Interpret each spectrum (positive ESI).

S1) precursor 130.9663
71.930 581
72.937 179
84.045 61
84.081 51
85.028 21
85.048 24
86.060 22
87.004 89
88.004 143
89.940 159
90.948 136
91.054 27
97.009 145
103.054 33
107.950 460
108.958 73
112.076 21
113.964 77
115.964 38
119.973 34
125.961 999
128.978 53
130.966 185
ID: Likely inorganic or metal-containing ion. Confidence 0.80. Retention 955 s.

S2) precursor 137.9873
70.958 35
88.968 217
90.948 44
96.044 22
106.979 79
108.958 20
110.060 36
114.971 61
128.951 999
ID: Likely inorganic or metal-containing ion. Confidence 0.80. Retention 955 s.

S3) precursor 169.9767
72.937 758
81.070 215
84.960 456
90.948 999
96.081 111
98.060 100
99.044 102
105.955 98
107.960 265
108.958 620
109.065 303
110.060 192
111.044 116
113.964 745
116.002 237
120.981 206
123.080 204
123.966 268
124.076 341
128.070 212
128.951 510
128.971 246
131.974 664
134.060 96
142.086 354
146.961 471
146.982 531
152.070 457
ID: Probably not a sample metabolite as such: iron adduct ion, FeC4H6N2O2+. Confidence 0.96. Retention 956 s.

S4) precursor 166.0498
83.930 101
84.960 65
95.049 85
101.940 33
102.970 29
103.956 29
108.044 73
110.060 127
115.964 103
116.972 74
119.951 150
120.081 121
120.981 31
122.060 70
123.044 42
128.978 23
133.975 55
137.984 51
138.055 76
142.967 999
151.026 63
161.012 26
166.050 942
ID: C8H8NO3+; most likely C8H7NO3 as [M+H]+. No structure assigned. Some main peaks are unassigned, so the spectrum may be mixed. Retention 956 s.

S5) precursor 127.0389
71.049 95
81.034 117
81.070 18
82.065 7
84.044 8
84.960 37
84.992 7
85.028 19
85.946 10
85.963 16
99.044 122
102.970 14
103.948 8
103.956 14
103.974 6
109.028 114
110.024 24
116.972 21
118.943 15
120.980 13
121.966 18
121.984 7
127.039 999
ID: The ion is C6H7O3+. A better scan would help confirm this. Confidence 0.98. Retention 956 s.
Assigned peaks: 71.049 C4H7O+ loss of C2O2; 81.034 C5H5O+ loss of CH2O2; 84.992 C3HO3+ loss of C3H6; 85.028 C4H5O2+ loss of C2H2O; 99.044 C5H7O2+ loss of CO; 109.028 C6H5O2+ loss of H2O; 127.039 precursor

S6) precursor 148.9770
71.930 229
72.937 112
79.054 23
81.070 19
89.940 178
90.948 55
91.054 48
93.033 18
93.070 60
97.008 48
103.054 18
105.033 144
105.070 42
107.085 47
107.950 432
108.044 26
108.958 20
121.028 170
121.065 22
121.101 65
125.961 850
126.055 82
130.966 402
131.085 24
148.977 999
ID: Probably not a sample metabolite as such: iron adduct ion, FeC2H7NO3+. Confidence 0.97. Retention 958 s.

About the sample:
Organism or sample type: Solanum lycopersicum
Instrument: Q Exactive
Time: 3 days post planting
Method: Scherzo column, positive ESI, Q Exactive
Material: Seedling
Extract: methanol-water (1:1)
Project: Tomato Endophyte Positive Mode
